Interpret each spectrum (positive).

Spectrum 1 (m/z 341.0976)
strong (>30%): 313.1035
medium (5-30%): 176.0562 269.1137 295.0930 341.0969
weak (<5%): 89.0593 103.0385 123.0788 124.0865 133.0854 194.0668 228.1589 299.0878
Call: [M+H]+ of C15H12N6O4; best candidate, uncertain: Nc1nc2ncc(CN(C=O)c3ccc(C(=O)O)cc3)nc2c(=O)[nH]1. Estimated probability 0.54. Observed at 3.3 min.
Annotated peaks: m/z 103.0385 C4H7O3+; m/z 176.0562 C7H6N5O+; m/z 269.1137 C13H13N6O+ loss of C2O3; m/z 295.0930 C14H11N6O2+ loss of CH2O2; m/z 299.0878 C13H11N6O3+ loss of C2H2O; m/z 313.1035 C14H13N6O3+ loss of CO; m/z 341.0969 precursor
Chance of each structure for C15H12N6O4 [M+H]+: Nc1nc2ncc(CN(C=O)c3ccc(C(=O)O)cc3)nc2c(=O)[nH]1: 0.54; Nc1nc2ncc(CNc3ccc(C(=O)C(=O)O)cc3)nc2c(=O)[nH]1: 0.05; other: 0.41

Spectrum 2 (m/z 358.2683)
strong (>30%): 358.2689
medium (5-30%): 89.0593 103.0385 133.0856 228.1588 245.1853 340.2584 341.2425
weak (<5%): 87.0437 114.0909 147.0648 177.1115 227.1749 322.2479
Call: Likely 6-[6-(6-aminohexanoylamino)hexanoylamino]hexanoic acid, NCCCCCC(=O)NCCCCCC(=O)NCCCCCC(=O)O (C18H35N3O4, [M+H]+). Estimated probability 0.74. Observed at 3.4 min.
Annotated peaks: m/z 87.0437 C4H7O2+ (piece *CCCC(=O)O); m/z 103.0385 C4H7O3+; m/z 114.0909 C6H12NO+ (piece *C(=O)CCCCCN); m/z 147.0648 C6H11O4+; m/z 227.1749 C12H23N2O2+ (piece *C(=O)CCCCCNC(=O)CCCCCN); m/z 228.1588 C12H22NO3+ (piece *CCCCCC(=O)NCCCCCC(=O)O); m/z 245.1853 C12H25N2O3+ (piece *NCCCCCC(=O)NCCCCCC(=O)O); m/z 322.2479 C18H32N3O2+ loss of 2 H2O; m/z 340.2584 C18H34N3O3+ loss of H2O; m/z 341.2425 C18H33N2O4+ loss of NH3; m/z 358.2689 precursor
Chance of each structure for C18H35N3O4 [M+H]+: 6-[6-(6-aminohexanoylamino)hexanoylamino]hexanoic acid, NCCCCCC(=O)NCCCCCC(=O)NCCCCCC(=O)O: 0.74; other: 0.26

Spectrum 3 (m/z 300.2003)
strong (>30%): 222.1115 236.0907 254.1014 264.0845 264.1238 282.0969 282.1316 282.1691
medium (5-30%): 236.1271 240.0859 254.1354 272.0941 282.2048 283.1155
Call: Unassigned. Observed at 3.5 min.

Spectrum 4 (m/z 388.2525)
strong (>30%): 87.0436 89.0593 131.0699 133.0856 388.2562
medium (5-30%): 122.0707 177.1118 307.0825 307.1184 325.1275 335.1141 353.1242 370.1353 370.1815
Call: [M+NH4]+ of C16H34O9; best candidate, uncertain: Octaethylene glycol, OCCOCCOCCOCCOCCOCCOCCOCCO. Class: Organooxygen compounds. This scan alone may not settle the call. Estimated probability 0.65. Observed at 3.5 min.
Annotated peaks: m/z 87.0436 C4H7O2+; m/z 89.0593 C4H9O2+; m/z 131.0699 C6H11O3+; m/z 133.0856 C6H13O3+; m/z 177.1118 C8H17O4+; m/z 388.2562 precursor
Chance of each structure for C16H34O9 [M+NH4]+: Octaethylene glycol, OCCOCCOCCOCCOCCOCCOCCOCCO: 0.65; other: 0.35

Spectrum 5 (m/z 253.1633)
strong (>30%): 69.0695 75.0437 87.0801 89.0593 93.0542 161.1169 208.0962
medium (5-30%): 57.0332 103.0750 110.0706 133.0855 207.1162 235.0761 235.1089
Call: Tentative formulas, best first: C11H25O6+ (63% of fragment height). Top candidate: [M+H]+ of C11H24O6. If C11H25O6+: fragment formulas: 161.1169 C8H17O3+, 133.0855 C6H13O3+, 103.0750 C5H11O2+, 93.0542 C3H9O3+, 89.0593 C4H9O2+, 87.0801 C5H11O+, 75.0437 C3H7O2+, 69.0695 C5H9+, 57.0332 C3H5O+. Observed at 3.5 min.

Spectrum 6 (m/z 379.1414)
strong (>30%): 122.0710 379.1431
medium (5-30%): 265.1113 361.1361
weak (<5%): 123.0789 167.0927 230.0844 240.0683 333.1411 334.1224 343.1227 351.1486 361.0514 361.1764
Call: Neutral losses: CO to 351.1486. Low-mass fragments fit 122.0710 C6H8N3+. Tentative formulas, best first: C17H23N4O4S+ (59% of fragment height). Observed at 3.5 min.

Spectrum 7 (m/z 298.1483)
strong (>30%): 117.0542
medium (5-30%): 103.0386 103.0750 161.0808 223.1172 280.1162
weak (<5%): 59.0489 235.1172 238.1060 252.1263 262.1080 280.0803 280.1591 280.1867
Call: [M+NH4]+ of C11H20O8; best candidate, uncertain: COC(=O)COCCOCCOCCOCC(=O)O. Class: Carboxylic acids and derivatives. Estimated probability 0.56. Observed at 3.6 min.
Annotated peaks: m/z 103.0386 C4H7O3+; m/z 103.0750 C5H11O2+; m/z 117.0542 C5H9O3+; m/z 161.0808 C7H13O4+; m/z 223.1172 C9H19O6+ loss of C2H5NO2
Chance of each structure for C11H20O8 [M+NH4]+: COC(=O)COCCOCCOCCOCC(=O)O: 0.56; other: 0.44

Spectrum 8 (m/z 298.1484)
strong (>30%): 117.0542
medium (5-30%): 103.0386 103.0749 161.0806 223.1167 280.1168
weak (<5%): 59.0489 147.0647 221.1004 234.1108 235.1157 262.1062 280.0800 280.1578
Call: [M+NH4]+ of C11H20O8; best candidate, uncertain: COC(=O)COCCOCCOCCOCC(=O)O. Class: Carboxylic acids and derivatives. Estimated probability 0.56. Observed at 3.6 min.
Annotated peaks: m/z 103.0386 C4H7O3+; m/z 103.0749 C5H11O2+; m/z 117.0542 C5H9O3+; m/z 161.0806 C7H13O4+; m/z 223.1167 C9H19O6+ loss of C2H5NO2
Chance of each structure for C11H20O8 [M+NH4]+: COC(=O)COCCOCCOCCOCC(=O)O: 0.56; other: 0.44

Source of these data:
Source given for the study: environmental samples
MS platform: LTQ Orbitrap Elite
Extract: solid phase extraction, PPL 200 mg
Material: bulk seawater dissolved organic matter
Dataset: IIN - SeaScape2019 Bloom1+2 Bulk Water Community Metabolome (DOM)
